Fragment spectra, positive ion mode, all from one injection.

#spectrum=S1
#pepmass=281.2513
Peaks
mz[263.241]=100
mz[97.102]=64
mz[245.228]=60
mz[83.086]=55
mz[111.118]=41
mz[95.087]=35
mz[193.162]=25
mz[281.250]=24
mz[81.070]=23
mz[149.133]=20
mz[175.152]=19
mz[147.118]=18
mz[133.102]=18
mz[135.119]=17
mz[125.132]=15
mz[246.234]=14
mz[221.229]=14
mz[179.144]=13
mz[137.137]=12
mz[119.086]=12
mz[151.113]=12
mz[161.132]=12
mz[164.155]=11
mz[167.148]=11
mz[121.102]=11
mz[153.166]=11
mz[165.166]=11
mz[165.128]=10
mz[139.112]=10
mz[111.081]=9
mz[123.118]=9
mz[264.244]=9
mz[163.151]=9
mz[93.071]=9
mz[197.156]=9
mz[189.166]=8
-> Losses from the precursor: H2O to 263.241, C2H4O2 to 221.229. Fragments with one fitting formula: 81.070 C6H9+. No confident formula. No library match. It comes off at 7.2 min.

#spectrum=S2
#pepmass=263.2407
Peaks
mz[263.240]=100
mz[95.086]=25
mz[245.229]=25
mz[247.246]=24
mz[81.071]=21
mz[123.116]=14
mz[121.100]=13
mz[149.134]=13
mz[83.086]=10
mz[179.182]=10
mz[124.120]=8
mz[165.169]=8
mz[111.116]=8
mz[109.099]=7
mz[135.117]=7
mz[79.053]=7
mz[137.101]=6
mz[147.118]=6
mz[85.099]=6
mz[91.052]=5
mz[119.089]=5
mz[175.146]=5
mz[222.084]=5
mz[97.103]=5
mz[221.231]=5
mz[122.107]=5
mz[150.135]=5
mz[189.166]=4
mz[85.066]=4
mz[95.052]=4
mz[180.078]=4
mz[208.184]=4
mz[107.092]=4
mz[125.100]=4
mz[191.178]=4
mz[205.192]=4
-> Losses from the precursor: H2O to 245.229, C2H2O to 221.231. No confident formula. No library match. It comes off at 7.2 min.

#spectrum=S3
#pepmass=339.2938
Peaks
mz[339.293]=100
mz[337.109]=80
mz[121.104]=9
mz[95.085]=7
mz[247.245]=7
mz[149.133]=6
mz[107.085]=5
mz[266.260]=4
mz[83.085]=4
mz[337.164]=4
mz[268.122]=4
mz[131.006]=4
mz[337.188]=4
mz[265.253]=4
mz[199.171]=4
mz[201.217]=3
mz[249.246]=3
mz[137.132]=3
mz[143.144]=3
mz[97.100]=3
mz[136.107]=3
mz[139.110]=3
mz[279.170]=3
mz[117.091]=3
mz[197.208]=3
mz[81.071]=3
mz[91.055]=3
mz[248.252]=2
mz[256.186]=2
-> Fragments with one fitting formula: 107.085 C8H11+, 83.085 C6H11+. No confident formula. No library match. It comes off at 7.2 min.

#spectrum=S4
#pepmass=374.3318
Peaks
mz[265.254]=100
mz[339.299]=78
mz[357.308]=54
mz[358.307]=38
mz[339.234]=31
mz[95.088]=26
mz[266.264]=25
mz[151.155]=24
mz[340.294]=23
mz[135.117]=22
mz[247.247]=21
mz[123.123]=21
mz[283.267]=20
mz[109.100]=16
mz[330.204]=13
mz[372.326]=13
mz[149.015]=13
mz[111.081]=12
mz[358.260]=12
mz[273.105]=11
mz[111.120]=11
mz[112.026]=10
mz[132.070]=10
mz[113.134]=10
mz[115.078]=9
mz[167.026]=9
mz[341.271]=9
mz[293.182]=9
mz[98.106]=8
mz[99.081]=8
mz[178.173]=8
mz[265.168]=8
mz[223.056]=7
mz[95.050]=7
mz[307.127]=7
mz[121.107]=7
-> Losses from the precursor: C3H9NO2 to 283.267. Fragments with one fitting formula: 135.117 C10H15+, 113.134 C8H17+, 111.081 C7H11O+. No confident formula. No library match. It comes off at 7.2 min.

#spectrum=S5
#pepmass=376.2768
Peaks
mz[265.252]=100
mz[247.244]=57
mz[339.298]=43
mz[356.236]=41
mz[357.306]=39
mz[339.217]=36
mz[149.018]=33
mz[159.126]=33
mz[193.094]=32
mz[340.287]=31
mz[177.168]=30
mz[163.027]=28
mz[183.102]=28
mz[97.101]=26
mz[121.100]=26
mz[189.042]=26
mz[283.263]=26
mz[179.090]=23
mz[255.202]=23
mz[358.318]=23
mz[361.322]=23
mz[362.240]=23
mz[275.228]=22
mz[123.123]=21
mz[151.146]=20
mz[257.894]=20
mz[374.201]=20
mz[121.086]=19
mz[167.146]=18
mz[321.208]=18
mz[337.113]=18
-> Fragments with one fitting formula: 121.086 C5H13O3+, 97.101 C7H13+. No confident formula. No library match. It comes off at 7.2 min.

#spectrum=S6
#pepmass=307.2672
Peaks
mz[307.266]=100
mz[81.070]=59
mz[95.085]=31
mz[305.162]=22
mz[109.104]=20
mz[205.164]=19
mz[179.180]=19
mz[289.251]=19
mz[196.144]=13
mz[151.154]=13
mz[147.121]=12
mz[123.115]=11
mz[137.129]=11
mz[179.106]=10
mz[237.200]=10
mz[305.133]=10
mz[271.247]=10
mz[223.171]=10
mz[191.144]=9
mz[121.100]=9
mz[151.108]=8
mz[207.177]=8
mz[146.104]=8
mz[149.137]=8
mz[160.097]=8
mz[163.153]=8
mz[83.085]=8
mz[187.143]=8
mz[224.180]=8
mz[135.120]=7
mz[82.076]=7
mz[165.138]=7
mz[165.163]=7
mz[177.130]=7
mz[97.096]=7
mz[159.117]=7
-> Losses from the precursor: 2 H2O to 271.247. Fragments with one fitting formula: 83.085 C6H11+, 81.070 C6H9+. No confident formula. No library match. It comes off at 7.4 min.

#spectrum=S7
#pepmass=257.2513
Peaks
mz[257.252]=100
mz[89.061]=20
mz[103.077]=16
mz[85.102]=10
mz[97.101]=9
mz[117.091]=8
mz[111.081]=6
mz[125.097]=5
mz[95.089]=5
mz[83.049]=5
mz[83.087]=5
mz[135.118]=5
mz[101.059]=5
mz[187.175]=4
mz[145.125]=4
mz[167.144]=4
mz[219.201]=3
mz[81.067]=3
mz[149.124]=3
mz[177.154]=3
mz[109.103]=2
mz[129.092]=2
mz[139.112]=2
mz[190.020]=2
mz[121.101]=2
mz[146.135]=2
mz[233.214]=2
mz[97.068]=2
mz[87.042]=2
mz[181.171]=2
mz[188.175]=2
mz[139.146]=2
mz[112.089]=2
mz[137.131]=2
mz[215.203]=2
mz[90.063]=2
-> No confident formula. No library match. It comes off at 7.5 min.

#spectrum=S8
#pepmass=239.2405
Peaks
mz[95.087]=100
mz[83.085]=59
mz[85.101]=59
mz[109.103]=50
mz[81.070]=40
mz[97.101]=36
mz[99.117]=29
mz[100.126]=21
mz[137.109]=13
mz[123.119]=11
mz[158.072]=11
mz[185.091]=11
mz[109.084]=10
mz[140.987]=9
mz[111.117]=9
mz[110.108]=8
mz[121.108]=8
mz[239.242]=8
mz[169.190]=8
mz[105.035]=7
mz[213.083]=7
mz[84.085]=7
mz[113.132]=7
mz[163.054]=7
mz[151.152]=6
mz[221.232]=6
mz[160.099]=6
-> No confident formula. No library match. It comes off at 7.5 min.

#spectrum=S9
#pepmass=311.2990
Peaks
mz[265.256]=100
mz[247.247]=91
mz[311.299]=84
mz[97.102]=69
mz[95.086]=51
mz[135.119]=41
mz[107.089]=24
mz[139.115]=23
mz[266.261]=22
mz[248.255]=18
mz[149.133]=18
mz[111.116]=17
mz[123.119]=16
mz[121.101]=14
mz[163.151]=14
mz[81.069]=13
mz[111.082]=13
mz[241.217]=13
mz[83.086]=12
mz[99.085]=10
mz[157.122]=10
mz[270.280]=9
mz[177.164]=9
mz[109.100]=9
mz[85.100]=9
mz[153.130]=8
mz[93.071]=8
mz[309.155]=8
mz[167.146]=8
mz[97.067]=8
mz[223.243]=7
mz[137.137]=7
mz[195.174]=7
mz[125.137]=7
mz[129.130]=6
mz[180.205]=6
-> Losses from the precursor: C2H6O to 265.256. Fragments with one fitting formula: 97.102 C7H13+, 95.086 C7H11+, 83.086 C6H11+. No confident formula. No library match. It comes off at 7.5 min.

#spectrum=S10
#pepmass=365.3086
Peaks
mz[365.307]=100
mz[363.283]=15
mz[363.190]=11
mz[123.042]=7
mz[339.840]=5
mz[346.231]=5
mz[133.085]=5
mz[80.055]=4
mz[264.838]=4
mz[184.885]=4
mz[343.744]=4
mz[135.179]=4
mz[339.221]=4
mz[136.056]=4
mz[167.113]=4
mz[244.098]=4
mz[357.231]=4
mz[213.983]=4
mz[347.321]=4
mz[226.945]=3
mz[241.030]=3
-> Tentative composition C23H41O3+. A better scan would help confirm this. It comes off at 7.5 min.

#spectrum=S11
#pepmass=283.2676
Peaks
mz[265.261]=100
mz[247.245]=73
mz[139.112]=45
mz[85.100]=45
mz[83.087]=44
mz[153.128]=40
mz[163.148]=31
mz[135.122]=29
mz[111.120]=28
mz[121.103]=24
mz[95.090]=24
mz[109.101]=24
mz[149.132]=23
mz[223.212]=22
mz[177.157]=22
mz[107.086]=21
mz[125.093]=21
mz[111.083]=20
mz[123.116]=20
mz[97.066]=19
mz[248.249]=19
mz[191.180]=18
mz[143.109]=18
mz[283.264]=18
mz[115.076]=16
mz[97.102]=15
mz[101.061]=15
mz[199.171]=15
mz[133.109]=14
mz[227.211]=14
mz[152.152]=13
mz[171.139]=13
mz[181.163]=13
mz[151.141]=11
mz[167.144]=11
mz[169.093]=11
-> Fragments with one fitting formula: 83.087 C6H11+. No confident formula. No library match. It comes off at 7.6 min.

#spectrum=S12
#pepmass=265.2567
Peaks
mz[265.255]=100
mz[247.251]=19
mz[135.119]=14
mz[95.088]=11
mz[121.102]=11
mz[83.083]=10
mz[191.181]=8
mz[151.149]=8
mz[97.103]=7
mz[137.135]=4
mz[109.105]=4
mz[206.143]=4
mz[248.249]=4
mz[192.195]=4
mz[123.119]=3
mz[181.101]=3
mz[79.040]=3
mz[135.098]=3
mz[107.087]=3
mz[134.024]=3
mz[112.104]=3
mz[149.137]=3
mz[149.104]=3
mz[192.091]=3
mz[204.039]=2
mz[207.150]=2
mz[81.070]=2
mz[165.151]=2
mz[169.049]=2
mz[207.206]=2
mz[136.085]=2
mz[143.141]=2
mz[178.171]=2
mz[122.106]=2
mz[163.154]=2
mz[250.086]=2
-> No confident formula. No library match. It comes off at 7.6 min.

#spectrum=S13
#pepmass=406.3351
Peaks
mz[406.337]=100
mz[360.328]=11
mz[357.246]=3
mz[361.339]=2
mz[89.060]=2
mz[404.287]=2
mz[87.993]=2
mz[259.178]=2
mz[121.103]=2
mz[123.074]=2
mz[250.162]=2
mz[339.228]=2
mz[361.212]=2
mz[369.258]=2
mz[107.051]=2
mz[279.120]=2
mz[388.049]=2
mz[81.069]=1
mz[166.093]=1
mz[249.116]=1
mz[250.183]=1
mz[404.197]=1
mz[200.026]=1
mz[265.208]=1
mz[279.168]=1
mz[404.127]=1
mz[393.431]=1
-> Losses from the precursor: CH2O2 to 360.328. Fragments with one fitting formula: 89.060 C4H9O2+. Often a marker: 89.060 (polyethylene glycol unit); isomers are possible. Tentative formulas, best first: C25H44NO3+ (26% of fragment height); C22H48NO3S+ (39% of fragment height). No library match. It comes off at 7.6 min.

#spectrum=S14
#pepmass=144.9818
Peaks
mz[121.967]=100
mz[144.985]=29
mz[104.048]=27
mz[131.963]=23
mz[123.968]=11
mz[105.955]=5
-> Tentative composition C2H7ClO3P+. Some main peaks are unassigned, so the spectrum may be mixed. It comes off at 7.8 min.

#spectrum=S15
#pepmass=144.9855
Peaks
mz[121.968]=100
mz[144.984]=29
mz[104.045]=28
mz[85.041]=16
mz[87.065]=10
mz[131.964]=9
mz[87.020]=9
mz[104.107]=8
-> No confident formula. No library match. It comes off at 7.9 min.

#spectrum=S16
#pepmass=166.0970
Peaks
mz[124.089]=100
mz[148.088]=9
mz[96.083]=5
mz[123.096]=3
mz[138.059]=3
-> Tentative formulas, best first: C8H12N3O+ (66% of fragment height). If right, neutral C8H11N3O, [M+H]+. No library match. It comes off at 7.9 min.

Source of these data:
Species: Homo sapiens
MS platform: impact
Method: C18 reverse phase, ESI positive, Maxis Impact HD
Extract: ethanol-water (9:1)
Material: feces
Time: day 0
Clinical group: healthy
Project: Malawi Legume Study
Keywords: Stool, metabolomics
